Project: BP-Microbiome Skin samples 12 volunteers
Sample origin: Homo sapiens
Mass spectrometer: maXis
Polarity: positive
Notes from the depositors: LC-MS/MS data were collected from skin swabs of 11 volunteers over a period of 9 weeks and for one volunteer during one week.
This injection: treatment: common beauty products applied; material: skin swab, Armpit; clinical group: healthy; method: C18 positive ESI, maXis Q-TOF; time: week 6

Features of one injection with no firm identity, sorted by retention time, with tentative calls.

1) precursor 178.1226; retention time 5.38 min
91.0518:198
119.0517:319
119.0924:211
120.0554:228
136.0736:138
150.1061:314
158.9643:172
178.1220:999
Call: Ion formula probably C11H16NO+.

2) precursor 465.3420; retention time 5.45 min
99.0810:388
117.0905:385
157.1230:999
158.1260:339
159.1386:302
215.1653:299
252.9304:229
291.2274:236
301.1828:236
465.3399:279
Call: Ion formula probably C24H49O8+. Some main peaks are unassigned, so the spectrum may be mixed.

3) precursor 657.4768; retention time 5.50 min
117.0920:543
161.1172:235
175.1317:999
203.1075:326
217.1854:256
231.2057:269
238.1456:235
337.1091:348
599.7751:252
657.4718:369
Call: Ion formula probably C33H69O12+. This spectrum alone may not be enough to confirm it.

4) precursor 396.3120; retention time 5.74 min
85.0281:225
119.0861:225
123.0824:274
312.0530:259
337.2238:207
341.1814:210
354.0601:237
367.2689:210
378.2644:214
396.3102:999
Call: Ion formula probably C23H42NO4+. A better scan would help confirm this.

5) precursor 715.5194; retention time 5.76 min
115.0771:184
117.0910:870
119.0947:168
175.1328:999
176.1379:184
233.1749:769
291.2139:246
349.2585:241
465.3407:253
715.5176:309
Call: Likely PPG (12), CC(O)COC(C)COC(C)COC(C)COC(C)COC(C)COC(C)COC(C)COC(C)COC(C)COC(C)COC(C)CO (C36H74O13, [M+H]+). Likely class: Organooxygen compounds. (p = 0.83).
Ranked candidates for C36H74O13 [M+H]+: PPG (12), CC(O)COC(C)COC(C)COC(C)COC(C)COC(C)COC(C)COC(C)COC(C)COC(C)COC(C)COC(C)CO, p=0.83; not listed, p=0.17
Fragment ions: 715.5176 = precursor; 465.3407 = C24H49O8+; 349.2585 = C18H37O6+; 291.2139 = C15H31O5+; 233.1749 = C12H25O4+; 175.1328 = C9H19O3+; 117.0910 = C6H13O2+

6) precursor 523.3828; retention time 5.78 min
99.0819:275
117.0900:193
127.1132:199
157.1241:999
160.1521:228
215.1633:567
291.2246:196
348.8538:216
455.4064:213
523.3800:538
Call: The ion is C27H55O9+. A better scan would help confirm this. Some main peaks are unassigned, so the spectrum may be mixed.

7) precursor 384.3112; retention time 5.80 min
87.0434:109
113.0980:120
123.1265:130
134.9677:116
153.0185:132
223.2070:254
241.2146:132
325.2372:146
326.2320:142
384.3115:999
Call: Ion formula probably C22H42NO4+.

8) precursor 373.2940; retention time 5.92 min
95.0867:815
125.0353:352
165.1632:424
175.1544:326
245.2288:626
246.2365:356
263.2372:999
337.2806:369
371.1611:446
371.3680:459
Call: Ion formula probably C21H41O5+. Some main peaks are unassigned, so the spectrum may be mixed.

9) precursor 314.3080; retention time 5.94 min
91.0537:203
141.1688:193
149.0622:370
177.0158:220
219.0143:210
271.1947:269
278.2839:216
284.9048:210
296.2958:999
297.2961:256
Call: The ion is C19H40NO2+. A better scan would help confirm this. Some main peaks are unassigned, so the spectrum may be mixed.

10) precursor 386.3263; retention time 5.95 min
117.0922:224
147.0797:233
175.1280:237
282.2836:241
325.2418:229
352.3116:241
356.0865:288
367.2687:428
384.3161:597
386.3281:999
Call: Ion formula probably C22H44NO4+. A better scan would help confirm this. Some main peaks are unassigned, so the spectrum may be mixed.

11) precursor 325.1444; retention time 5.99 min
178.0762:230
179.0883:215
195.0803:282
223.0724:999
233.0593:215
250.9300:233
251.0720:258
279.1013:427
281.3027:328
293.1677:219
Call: Ion formula probably C20H21O4+. Some main peaks are unassigned, so the spectrum may be mixed.

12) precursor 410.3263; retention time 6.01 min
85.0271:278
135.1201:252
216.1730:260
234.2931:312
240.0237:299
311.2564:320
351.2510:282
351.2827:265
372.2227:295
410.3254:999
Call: Ion formula probably C24H44NO4+.

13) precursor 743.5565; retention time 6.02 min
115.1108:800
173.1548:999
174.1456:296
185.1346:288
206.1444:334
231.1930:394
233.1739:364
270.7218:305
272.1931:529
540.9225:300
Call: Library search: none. No confident formula. Fragments with one fitting formula: 173.1548 C10H21O2+.

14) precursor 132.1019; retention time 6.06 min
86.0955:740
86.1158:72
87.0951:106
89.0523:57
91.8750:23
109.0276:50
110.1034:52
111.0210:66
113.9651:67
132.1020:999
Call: [M+H]+ of C6H13NO2; a weak lead is Leucine, CC(C)CC(N)C(=O)O or something close to it. Likely class: Carboxylic acids and derivatives. A better scan would help confirm this. (p = 0.57).
Ranked candidates for C6H13NO2 [M+H]+: Leucine, CC(C)CC(N)C(=O)O, p=0.57; Isoleucine, CCC(C)C(N)C(=O)O, p=0.06; not listed, p=0.37
Fragment ions: 132.1020 = precursor; 86.0955 = C5H12N+ loss of CH2O2

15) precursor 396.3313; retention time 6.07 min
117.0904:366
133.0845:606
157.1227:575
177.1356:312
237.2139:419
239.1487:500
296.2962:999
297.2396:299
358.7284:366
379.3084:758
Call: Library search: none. No confident formula.

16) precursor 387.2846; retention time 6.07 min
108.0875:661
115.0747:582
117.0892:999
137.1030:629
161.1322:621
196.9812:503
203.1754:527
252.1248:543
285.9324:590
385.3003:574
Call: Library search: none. No confident formula. Fragments with one fitting formula: 161.1322 C12H17+.

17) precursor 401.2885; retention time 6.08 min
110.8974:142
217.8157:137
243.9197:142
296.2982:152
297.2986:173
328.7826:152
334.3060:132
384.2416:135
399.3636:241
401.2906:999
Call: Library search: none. No confident formula.

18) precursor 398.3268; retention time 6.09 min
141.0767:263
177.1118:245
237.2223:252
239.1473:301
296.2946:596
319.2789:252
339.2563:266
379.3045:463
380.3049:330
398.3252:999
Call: Ion formula probably C23H44NO4+.

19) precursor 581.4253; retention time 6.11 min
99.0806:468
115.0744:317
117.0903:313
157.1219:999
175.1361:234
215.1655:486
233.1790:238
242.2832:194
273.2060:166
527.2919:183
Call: Ion formula probably C30H61O10+. (p = 0.60).
Ranked candidates: PPG (10), CC(O)COC(C)COC(C)COC(C)COC(C)COC(C)COC(C)COC(C)COC(C)COC(C)CO as [M+H-H2O]+, p=0.30; CCC(C)(C)C(=O)OC(C)COC(C)COC(C)COC(C)COC(C)COC(C)COC(C)COC(C)CO as [M+H]+, p=0.06; CCC(C)(C)C(=O)OCC(C)OCC(C)OCC(C)OCC(C)OCC(C)OCC(C)OCC(C)OCC(C)O as [M+H]+, p=0.04; not listed, p=0.60
Fragment ions: 273.2060 = C15H29O4+; 215.1655 = C12H23O3+; 157.1219 = C9H17O2+; 117.0903 = C6H13O2+; 115.0744 = C6H11O2+; 99.0806 = C6H11O+

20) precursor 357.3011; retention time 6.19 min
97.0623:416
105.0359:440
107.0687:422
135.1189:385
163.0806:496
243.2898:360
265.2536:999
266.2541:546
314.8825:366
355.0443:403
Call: Ion formula probably C21H41O4+. Some main peaks are unassigned, so the spectrum may be mixed.

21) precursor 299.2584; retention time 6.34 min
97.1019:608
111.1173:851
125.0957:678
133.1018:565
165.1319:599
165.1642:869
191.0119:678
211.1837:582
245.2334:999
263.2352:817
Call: The ion is C18H35O3+. Some main peaks are unassigned, so the spectrum may be mixed.

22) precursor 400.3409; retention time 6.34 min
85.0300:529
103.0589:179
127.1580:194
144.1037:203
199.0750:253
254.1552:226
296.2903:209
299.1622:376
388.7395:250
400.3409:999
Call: Ion formula probably C23H46NO4+. Some main peaks are unassigned, so the spectrum may be mixed.

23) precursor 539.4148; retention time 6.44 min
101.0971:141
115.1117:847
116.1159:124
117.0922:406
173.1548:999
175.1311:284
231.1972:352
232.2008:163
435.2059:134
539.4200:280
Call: Ion formula probably C28H59O9+. (p = 0.87).
Ranked candidates for C28H58O9 [M+H]+: CCCCOCC(C)OCC(C)OCC(C)OCC(C)OCC(C)OCC(C)OCC(C)OCC(C)O, p=0.20; CCCCOC(C)COC(C)COC(C)COC(C)COC(C)COC(C)COC(C)COC(C)CO, p=0.15; not listed, p=0.65
Fragment ions: 539.4200 = precursor; 231.1972 = C13H27O3+; 175.1311 = C9H19O3+; 173.1548 = C10H21O2+; 117.0922 = C6H13O2+; 115.1117 = C7H15O+; 101.0971 = C6H13O+

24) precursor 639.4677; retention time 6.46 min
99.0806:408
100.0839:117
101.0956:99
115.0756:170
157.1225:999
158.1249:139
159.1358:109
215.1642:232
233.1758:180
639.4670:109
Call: C33H67O11+; most likely C33H66O11 as [M+H]+. No structure assigned. (p = 0.73).
Fragment ions: 639.4670 = precursor; 233.1758 = C12H25O4+; 215.1642 = C12H23O3+; 157.1225 = C9H17O2+; 115.0756 = C6H11O2+; 101.0956 = C6H13O+; 99.0806 = C6H11O+

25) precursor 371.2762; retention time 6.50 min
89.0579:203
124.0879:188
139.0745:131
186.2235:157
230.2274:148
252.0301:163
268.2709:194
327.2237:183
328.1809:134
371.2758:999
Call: The ion is C19H40NaO5+. This ion alone may not settle the call.

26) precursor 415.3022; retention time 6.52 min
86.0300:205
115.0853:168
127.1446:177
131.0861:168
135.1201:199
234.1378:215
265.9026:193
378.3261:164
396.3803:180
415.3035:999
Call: The ion is C21H44NaO6+. This ion alone may not settle the call. Some main peaks are unassigned, so the spectrum may be mixed.

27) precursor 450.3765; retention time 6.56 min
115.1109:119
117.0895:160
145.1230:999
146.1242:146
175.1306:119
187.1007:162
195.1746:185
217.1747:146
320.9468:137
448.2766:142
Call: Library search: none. Formula candidates: C24H52NO6+ 0.15.

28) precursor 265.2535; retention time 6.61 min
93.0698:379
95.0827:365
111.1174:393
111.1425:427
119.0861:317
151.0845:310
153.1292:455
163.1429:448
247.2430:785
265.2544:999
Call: Ion formula probably C18H33O+.

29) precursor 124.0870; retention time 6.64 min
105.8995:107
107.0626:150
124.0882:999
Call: The ion is C6H10N3+. A better scan would help confirm this.

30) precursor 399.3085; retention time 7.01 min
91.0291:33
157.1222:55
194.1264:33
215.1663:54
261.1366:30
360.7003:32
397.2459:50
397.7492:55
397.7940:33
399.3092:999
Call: The ion is C21H44NaO5+. This ion alone may not settle the call.

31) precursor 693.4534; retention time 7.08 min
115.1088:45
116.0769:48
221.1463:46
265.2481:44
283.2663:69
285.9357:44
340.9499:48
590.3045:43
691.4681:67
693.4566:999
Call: Ion formula probably C34H70KO11+. This ion alone may not settle the call.

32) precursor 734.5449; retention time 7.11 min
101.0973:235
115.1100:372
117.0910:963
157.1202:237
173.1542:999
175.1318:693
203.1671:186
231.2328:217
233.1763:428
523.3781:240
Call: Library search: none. No confident formula. Fragments with one fitting formula: 101.0973 C6H13O+.

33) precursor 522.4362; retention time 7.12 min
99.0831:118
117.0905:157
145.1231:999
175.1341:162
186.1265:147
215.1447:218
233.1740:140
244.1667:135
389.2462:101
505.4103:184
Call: Ion formula probably C28H60NO7+. (p = 0.58).
Fragment ions: 505.4103 = C28H57O7+ loss of NH3; 233.1740 = C12H25O4+; 215.1447 = C15H19O+; 186.1265 = C13H16N+; 175.1341 = C9H19O3+; 145.1231 = C8H17O2+; 117.0905 = C6H13O2+

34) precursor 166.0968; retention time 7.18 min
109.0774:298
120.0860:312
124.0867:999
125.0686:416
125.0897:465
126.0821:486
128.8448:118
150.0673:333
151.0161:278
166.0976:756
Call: The ion is C8H12N3O+. A better scan would help confirm this.
